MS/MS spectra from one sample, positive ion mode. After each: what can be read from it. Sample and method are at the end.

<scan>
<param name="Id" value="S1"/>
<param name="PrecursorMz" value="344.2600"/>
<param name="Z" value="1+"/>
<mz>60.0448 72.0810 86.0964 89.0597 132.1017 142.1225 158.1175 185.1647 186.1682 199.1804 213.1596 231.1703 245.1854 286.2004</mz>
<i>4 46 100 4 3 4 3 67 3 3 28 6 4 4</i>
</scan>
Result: Fragments with one fitting formula: 86.0964 C5H12N+, 72.0810 C4H10N+. Often a marker: 86.0964 (leucine or isoleucine immonium); isomers are possible. Formula: undetermined. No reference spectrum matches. Retention time: 2.1 min.

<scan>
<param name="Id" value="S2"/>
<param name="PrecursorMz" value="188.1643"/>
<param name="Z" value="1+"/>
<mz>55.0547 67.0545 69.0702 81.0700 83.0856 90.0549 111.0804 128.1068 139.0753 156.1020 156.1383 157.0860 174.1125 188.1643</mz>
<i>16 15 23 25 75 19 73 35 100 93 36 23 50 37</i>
<ann>"C4H7+" "C5H7+" "C5H9+" "C6H9+" "C6H11+" "C3H8NO2+ (C7H14 lost)" "C7H11O+ (C3H11NO lost)" "C7H14NO+ (C3H8O lost)" "" "" "C9H18NO+ (CH4O lost)" "" "" "C10H22NO2+ (precursor)"</ann>
</scan>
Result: Ion formula probably C10H22NO2+. (p = 0.84). Retention time: 2.1 min.

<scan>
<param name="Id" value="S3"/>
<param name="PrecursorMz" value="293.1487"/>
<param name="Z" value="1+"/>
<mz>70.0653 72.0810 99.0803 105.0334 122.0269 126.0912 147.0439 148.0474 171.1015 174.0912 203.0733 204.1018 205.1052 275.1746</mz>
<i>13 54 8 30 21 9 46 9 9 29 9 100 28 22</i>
<ann>"C4H8N+" "C4H10N+" "C6H11O+" "C7H5O+" "" "C7H12NO+" "C9H7O2+" "" "C9H15O3+" "C11H12NO+" "" "C12H14NO2+ (C3H7NO2 lost)" "" ""</ann>
</scan>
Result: Ion formula probably C15H21N2O4+. (p = 0.55). Retention time: 2.1 min.

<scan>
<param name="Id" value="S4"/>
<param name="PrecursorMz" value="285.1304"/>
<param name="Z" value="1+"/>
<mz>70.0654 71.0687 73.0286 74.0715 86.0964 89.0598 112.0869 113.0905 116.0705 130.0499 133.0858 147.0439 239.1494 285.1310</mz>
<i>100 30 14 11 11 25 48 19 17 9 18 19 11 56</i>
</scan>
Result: Fragments with one fitting formula: 116.0705 C5H10NO2+, 89.0598 C4H9O2+, 86.0964 C5H12N+, 74.0715 C2H8N3+, 73.0286 C3H5O2+, 70.0654 C4H8N+. Often a marker: 89.0598 (polyethylene glycol unit), 70.0654 (proline immonium); isomers are possible. Formula: undetermined. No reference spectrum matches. Retention time: 2.1 min.

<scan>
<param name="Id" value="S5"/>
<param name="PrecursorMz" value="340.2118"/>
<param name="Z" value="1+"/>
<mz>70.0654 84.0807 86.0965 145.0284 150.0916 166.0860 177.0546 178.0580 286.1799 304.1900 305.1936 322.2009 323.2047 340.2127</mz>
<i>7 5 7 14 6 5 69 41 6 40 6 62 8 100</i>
<ann>"C4H8N+" "C5H10N+" "C5H12N+" "C9H5O2+" "C9H12NO+" "C9H12NO2+" "C10H9O3+" "" "C18H24NO2+ (3 H2O lost)" "C18H26NO3+ (2 H2O lost)" "" "C18H28NO4+ (H2O lost)" "" "C18H30NO5+ (precursor)"</ann>
</scan>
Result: Ion formula probably C18H30NO5+. (p = 0.60). Retention time: 2.1 min.

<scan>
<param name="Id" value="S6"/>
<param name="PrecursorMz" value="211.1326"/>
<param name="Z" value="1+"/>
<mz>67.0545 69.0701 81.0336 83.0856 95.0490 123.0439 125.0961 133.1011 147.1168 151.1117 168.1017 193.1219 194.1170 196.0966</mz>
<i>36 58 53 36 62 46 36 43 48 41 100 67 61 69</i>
<ann>"C5H7+" "C5H9+" "C5H5O+" "C6H11+" "C6H7O+" "C7H7O2+ (C5H12O lost)" "C8H13O+ (C4H6O2 lost)" "C10H13+ (C2H6O3 lost)" "C11H15+ (CH2O2 + H2O lost)" "C10H15O+ (C2H4O2 lost)" "" "C12H17O2+ (H2O lost)" "" ""</ann>
</scan>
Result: Ion C12H19O3+, likely [M+H]+ of C12H18O3; structure open. (p = 0.85). Retention time: 2.1 min.
Chance of each structure for C12H18O3 [M+H]+: Jasmonic acid, CCC=CCC1C(=O)CCC1CC(=O)O, p=28%; not listed, p=72%

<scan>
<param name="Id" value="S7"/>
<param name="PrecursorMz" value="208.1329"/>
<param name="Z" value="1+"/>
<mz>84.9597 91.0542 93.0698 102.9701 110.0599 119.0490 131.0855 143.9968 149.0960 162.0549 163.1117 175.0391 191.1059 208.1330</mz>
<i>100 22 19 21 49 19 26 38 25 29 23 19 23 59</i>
<ann>"" "C7H7+" "C7H9+" "" "" "C8H7O+ (C4H11NO lost)" "C10H11+ (C2H7NO2 lost)" "" "C10H13O+ (C2H5NO lost)" "" "C11H15O+ (CH3NO lost)" "" "C12H15O2+ (NH3 lost)" "C12H18NO2+ (precursor)"</ann>
</scan>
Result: Composition C12H18NO2+; not identified further. (p = 0.92). Retention time: 2.2 min.

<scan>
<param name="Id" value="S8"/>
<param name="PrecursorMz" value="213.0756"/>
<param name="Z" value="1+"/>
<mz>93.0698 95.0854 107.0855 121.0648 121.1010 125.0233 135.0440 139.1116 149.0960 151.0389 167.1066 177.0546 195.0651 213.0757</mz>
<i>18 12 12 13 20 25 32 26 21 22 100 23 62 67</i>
<ann>"C7H9+" "C7H11+" "C8H11+" "C8H9O+ (C2H4O4 lost)" "" "C6H5O3+ (C4H8O2 lost)" "C8H7O2+ (C2H6O3 lost)" "" "" "C8H7O3+ (C2H6O2 lost)" "" "C10H9O3+ (2 H2O lost)" "C10H11O4+ (H2O lost)" "C10H13O5+ (precursor)"</ann>
</scan>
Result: Ion C10H13O5+, likely [M+H]+ of C10H12O5; structure open. (p = 0.82). Retention time: 2.2 min.
Chance of each structure for C10H12O5 [M+H]+: 5-(4-carboxybutyl)furan-2-carboxylic acid, O=C(O)CCCCc1ccc(C(=O)O)o1, p=36%; not listed, p=64%

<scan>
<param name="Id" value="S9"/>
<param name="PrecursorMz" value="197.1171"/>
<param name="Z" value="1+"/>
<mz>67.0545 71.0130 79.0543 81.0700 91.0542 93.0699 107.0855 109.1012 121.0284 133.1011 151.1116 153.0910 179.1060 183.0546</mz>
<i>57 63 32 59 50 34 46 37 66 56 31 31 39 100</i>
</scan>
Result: Precursor loses H2O to 179.1060, CH2O2 to 151.1116, CH2O2 + H2O to 133.1011. Fragments with one fitting formula: 133.1011 C10H13+, 109.1012 C8H13+, 107.0855 C8H11+, 93.0699 C7H9+, 91.0542 C7H7+, 81.0700 C6H9+, 79.0543 C6H7+, 71.0130 C3H3O2+, 67.0545 C5H7+. Often a marker: 91.0542 (benzyl or tropylium); isomers are possible. Formula: undetermined. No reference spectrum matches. Retention time: 2.2 min.

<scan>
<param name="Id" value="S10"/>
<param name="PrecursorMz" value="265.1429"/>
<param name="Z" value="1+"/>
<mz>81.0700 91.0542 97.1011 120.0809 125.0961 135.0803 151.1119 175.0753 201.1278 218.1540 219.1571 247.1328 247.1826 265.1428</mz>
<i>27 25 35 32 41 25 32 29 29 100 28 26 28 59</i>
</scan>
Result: Precursor loses H2O to 247.1328, CH2O2 + H2O to 201.1278. Fragments with one fitting formula: 151.1119 C10H15O+, 120.0809 C8H10N+, 97.1011 C7H13+, 91.0542 C7H7+, 81.0700 C6H9+. Often a marker: 120.0809 (phenylalanine immonium), 91.0542 (benzyl or tropylium); isomers are possible. Formula: undetermined. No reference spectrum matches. Retention time: 2.2 min.

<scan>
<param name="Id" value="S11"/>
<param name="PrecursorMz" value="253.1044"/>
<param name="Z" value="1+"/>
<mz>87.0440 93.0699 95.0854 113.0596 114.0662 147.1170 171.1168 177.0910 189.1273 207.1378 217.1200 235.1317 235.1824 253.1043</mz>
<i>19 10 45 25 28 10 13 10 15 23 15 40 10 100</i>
<ann>"C4H7O2+" "C7H9+" "C7H11+" "C6H9O2+" "" "" "" "C11H13O2+ (H5NaO3 lost)" "" "" "" "" "" "C11H18NaO5+ (precursor)"</ann>
</scan>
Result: Ion formula probably C11H18NaO5+. A better scan would help confirm this. (p = 0.70). Retention time: 2.2 min.

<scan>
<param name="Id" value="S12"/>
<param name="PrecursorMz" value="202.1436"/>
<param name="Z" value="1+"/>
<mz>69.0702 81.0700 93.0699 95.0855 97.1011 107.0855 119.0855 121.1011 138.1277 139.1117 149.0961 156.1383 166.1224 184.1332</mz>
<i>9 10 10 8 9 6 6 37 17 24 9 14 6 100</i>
<ann>"C5H9+" "C6H9+" "C7H9+" "C7H11+" "C7H13+" "C8H11+ (C2H9NO3 lost)" "C9H11+ (CH9NO3 lost)" "C9H13+ (CH7NO3 lost)" "C9H16N+ (CH2O2 + H2O lost)" "C9H15O+ (CH5NO2 lost)" "C10H13O+ (2 H2O + NH3 lost)" "C9H18NO+ (CH2O2 lost)" "C10H16NO+ (2 H2O lost)" "C10H18NO2+ (H2O lost)"</ann>
</scan>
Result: Tentatively 10-amino-10-oxodecanoic acid, NC(=O)CCCCCCCCC(=O)O (C10H19NO3, [M+H]+). Class: Fatty Acyls. (p = 0.60). Retention time: 2.2 min.
Chance of each structure for C10H19NO3 [M+H]+: 10-amino-10-oxodecanoic acid, NC(=O)CCCCCCCCC(=O)O, p=60%; 8-amino-3,6-dimethyl-8-oxooctanoic acid, CC(CCC(C)CC(=O)O)CC(N)=O, p=8%; not listed, p=32%

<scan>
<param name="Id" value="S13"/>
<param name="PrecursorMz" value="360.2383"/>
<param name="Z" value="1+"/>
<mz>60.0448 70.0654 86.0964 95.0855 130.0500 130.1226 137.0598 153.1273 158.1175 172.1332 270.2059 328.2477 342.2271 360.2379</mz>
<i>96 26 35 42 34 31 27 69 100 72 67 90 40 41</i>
<ann>"C2H6NO+" "C4H8N+" "C5H12N+" "C7H11+" "C5H8NO3+" "C7H16NO+" "C8H9O2+" "C10H17O+" "C8H16NO2+" "C9H18NO2+" "C15H28NO3+ (C3H6O3 lost)" "" "C18H32NO5+ (H2O lost)" "C18H34NO6+ (precursor)"</ann>
</scan>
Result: Ion formula probably C18H34NO6+. (p = 0.90). Retention time: 2.3 min.

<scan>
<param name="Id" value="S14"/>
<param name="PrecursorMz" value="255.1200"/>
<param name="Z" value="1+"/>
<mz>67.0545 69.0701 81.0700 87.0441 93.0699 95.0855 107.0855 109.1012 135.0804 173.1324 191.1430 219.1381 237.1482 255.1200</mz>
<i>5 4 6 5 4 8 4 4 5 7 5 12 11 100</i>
<ann>"C5H7+" "C5H9+" "C6H9+" "C4H7O2+" "C7H9+" "C7H11+" "C8H11+" "C8H13+" "C9H11O+" "" "" "" "" "C11H20NaO5+ (precursor)"</ann>
</scan>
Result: Ion C11H20NaO5+, likely [M+Na]+ of C11H20O5; structure open. Another ion of the same compound would help confirm this. (p = 0.93). Retention time: 2.3 min.

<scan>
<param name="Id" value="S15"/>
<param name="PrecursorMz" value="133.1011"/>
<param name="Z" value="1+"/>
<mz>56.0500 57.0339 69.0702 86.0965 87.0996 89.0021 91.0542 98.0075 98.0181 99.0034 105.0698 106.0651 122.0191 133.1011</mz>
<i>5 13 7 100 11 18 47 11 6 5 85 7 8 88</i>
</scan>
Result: Precursor loses C2H4 to 105.0698, C3H6 to 91.0542. Fragments with one fitting formula: 105.0698 C8H9+, 91.0542 C7H7+. Often a marker: 91.0542 (benzyl or tropylium); isomers are possible. Formula: undetermined. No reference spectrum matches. Retention time: 2.3 min.

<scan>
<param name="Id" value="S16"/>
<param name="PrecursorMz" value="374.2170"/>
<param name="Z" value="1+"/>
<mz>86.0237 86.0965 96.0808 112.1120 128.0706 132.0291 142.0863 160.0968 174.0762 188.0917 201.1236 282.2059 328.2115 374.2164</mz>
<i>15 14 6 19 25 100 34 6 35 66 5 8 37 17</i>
<ann>"C3H4NO2+" "C5H12N+" "C6H10N+" "C7H14N+" "C6H10NO2+" "C4H6NO4+" "C7H12NO2+" "C7H14NO3+" "C7H12NO4+" "C8H14NO4+" "" "C16H28NO3+ (C2H4O4 lost)" "C17H30NO5+ (CH2O2 lost)" "C18H32NO7+ (precursor)"</ann>
</scan>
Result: Ion C18H32NO7+, likely [M+H]+ of C18H31NO7; structure open. (p = 0.81). Retention time: 2.3 min.

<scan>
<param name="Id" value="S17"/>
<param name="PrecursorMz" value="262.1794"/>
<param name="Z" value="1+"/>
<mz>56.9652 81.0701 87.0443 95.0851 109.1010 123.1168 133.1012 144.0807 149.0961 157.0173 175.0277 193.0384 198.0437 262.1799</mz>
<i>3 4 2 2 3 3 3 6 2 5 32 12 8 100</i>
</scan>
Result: Ion formula probably C16H24NO2+. A better scan would help confirm this. Retention time: 2.3 min.

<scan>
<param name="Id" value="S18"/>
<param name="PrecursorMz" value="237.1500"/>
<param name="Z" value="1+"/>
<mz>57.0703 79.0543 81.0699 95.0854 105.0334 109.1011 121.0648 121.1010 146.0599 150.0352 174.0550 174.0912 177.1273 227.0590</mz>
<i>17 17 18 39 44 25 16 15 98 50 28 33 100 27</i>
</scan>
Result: Fragments with one fitting formula: 121.1010 C9H13+, 109.1011 C8H13+, 95.0854 C7H11+, 81.0699 C6H9+, 79.0543 C6H7+, 57.0703 C4H9+. Formula: undetermined. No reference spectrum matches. Retention time: 2.3 min.

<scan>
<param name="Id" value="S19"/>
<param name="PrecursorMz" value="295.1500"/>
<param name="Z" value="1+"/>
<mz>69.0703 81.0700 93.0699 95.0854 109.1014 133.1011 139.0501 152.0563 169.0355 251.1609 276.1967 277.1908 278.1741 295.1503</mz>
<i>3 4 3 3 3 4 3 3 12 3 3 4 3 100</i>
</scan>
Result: Precursor loses CO2 to 251.1609. Fragments with one fitting formula: 133.1011 C10H13+, 109.1014 C8H13+, 95.0854 C7H11+, 93.0699 C7H9+, 81.0700 C6H9+, 69.0703 C5H9+. Formula: undetermined. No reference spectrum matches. Retention time: 2.3 min.

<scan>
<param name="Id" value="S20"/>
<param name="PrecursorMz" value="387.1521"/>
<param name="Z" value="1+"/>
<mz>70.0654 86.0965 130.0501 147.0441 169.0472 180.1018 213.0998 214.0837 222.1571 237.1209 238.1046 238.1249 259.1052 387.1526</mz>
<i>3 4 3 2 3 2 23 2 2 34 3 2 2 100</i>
<ann>"C4H8N+" "C5H12N+" "C5H8NO3+" "C9H7O2+" "C6H10NaO4+" "C10H14NO2+" "C11H14N2NaO+" "C11H13NNaO2+" "" "C10H18N2NaO3+" "C10H17NNaO4+" "" "C12H16N2NaO3+" "C18H24N2NaO6+ (precursor)"</ann>
</scan>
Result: Ion formula probably C18H24N2NaO6+. (p = 0.80). Retention time: 2.3 min.

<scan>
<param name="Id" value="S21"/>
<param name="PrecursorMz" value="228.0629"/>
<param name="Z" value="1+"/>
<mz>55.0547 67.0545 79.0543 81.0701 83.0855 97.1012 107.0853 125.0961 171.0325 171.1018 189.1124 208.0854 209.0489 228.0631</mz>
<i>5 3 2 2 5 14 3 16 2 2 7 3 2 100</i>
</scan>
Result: Ion formula probably C11H11NNaO3+. Another ion of the same compound would help confirm this. Retention time: 2.3 min.

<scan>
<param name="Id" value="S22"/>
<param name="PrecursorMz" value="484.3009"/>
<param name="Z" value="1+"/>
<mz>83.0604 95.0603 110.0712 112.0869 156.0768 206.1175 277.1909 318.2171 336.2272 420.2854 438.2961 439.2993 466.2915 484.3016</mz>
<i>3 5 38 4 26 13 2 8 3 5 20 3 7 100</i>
<ann>"C4H7N2+" "C5H7N2+" "C5H8N3+" "C5H10N3+" "C6H10N3O2+" "C12H16NO2+" "C16H25N2O2+" "C18H28N3O2+" "C18H30N3O3+" "C23H38N3O4+ (CH2O2 + H2O lost)" "C23H40N3O5+ (CH2O2 lost)" "" "C24H40N3O6+ (H2O lost)" "C24H42N3O7+ (precursor)"</ann>
</scan>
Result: Ion C24H42N3O7+, likely [M+H]+ of C24H41N3O7; structure open. Class: Carboxylic acids and derivatives. A better scan would help confirm this. (p = 0.70). Retention time: 2.4 min.

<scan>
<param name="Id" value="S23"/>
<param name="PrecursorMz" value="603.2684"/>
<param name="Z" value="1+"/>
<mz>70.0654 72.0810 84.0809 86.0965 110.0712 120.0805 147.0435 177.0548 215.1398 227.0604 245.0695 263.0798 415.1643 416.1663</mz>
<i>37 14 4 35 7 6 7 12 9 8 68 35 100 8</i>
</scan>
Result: Fragments with one fitting formula: 120.0805 C8H10N+, 86.0965 C5H12N+, 72.0810 C4H10N+, 70.0654 C4H8N+. Often a marker: 86.0965 (leucine or isoleucine immonium), 70.0654 (proline immonium); isomers are possible. Formula: undetermined. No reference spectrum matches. Retention time: 2.4 min.

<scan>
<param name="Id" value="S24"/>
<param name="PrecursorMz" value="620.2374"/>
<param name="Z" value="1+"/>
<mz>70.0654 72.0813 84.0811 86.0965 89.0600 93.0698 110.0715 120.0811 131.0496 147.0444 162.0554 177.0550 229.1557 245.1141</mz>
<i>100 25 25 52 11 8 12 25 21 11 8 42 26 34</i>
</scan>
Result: Fragments with one fitting formula: 120.0811 C8H10N+, 93.0698 C7H9+, 89.0600 C4H9O2+, 86.0965 C5H12N+, 84.0811 C5H10N+, 72.0813 C4H10N+, 70.0654 C4H8N+. Often a marker: 120.0811 (phenylalanine immonium), 86.0965 (leucine or isoleucine immonium), 84.0811 (lysine or pipecolate immonium); isomers are possible. Formula: undetermined. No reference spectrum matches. Retention time: 2.4 min.

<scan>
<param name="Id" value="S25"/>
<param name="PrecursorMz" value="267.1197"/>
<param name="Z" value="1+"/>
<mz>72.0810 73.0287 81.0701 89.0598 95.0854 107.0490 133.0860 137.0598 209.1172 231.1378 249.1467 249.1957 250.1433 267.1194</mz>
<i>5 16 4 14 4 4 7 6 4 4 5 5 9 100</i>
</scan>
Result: Fragments with one fitting formula: 133.0860 C6H13O3+, 95.0854 C7H11+, 89.0598 C4H9O2+, 81.0701 C6H9+, 73.0287 C3H5O2+, 72.0810 C4H10N+. Often a marker: 133.0860 (polyethylene glycol unit), 89.0598 (polyethylene glycol unit); isomers are possible. Formula: undetermined. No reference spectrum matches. Retention time: 2.4 min.

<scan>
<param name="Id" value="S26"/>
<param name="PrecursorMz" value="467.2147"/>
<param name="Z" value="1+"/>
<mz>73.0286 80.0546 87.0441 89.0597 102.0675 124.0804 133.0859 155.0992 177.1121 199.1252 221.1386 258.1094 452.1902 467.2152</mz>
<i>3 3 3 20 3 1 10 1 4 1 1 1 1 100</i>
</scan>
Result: Fragments with one fitting formula: 89.0597 C4H9O2+, 87.0441 C4H7O2+, 73.0286 C3H5O2+. Often a marker: 89.0597 (polyethylene glycol unit); isomers are possible. Formula: undetermined. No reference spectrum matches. Retention time: 2.4 min.

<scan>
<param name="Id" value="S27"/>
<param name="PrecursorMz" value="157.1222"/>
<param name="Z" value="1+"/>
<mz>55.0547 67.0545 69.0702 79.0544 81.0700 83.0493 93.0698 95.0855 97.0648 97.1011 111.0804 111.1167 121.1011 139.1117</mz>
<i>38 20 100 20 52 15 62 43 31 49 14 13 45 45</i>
<ann>"C4H7+" "C5H7+ (C4H10O2 lost)" "C5H9+ (C4H8O2 lost)" "C6H7+ (C3H10O2 lost)" "C6H9+ (C3H8O2 lost)" "C5H7O+ (C4H10O lost)" "C7H9+ (C2H8O2 lost)" "C7H11+ (C2H6O2 lost)" "C6H9O+ (C3H8O lost)" "C7H13+ (C2H4O2 lost)" "C7H11O+ (C2H6O lost)" "C8H15+ (CH2O2 lost)" "C9H13+ (2 H2O lost)" "C9H15O+ (H2O lost)"</ann>
</scan>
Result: [M+H]+ of C9H16O2; a weak lead is Delta-nonalactone, CCCCC1CCCC(=O)O1 or something close to it. Class: Lactones. (p = 0.50). Retention time: 2.4 min.
Chance of each structure for C9H16O2 [M+H]+: Delta-nonalactone, CCCCC1CCCC(=O)O1, p=28%; -Nonanolactone, CCCCCC1CCC(=O)O1, p=14%; 3-Methyl-4-octanolide, CCCCC1OC(=O)CC1C, p=5%; 4-Hydroxynonenal, CCCCCC(O)C=CC=O, p=3%; not listed, p=50%

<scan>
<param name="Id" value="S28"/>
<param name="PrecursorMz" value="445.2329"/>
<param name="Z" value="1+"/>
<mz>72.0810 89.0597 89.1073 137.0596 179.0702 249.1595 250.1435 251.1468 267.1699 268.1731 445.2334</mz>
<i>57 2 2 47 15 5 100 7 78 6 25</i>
<ann>"C4H10N+" "" "" "C8H9O2+" "C10H11O3+" "C14H21N2O2+" "C14H20NO3+" "" "C14H23N2O3+" "" "C24H33N2O6+ (precursor)"</ann>
</scan>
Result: Tentatively JBIR-94, COc1cc(CCC(=O)NCCCCNC(=O)CCc2ccc(O)c(OC)c2)ccc1O (C24H32N2O6, [M+H]+). Class: Phenols. (p = 0.70). Retention time: 2.4 min.
Chance of each structure for C24H32N2O6 [M+H]+: JBIR-94, COc1cc(CCC(=O)NCCCCNC(=O)CCc2ccc(O)c(OC)c2)ccc1O, p=70%; not listed, p=30%

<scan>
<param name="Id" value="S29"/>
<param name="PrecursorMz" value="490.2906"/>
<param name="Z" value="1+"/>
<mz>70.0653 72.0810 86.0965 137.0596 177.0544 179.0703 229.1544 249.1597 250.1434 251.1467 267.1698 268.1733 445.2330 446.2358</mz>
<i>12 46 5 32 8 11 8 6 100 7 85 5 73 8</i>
<ann>"C4H8N+" "C4H10N+" "C5H12N+" "C8H9O2+" "C10H9O3+" "C10H11O3+" "C11H21N2O3+" "C14H21N2O2+" "C14H20NO3+" "" "C14H23N2O3+" "" "C24H33N2O6+ (C2H7N lost)" ""</ann>
</scan>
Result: Ion formula probably C26H40N3O6+. (p = 0.55). Retention time: 2.4 min.

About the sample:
Source given for the study: environmental samples
Instrument: Q Exactive
Preparation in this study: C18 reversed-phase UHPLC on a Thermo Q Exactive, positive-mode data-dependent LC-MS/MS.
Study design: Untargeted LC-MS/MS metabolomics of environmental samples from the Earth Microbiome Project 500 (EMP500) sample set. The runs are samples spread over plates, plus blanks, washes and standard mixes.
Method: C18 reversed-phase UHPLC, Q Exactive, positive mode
Data set: EMP 500 Metabolomics
Keywords: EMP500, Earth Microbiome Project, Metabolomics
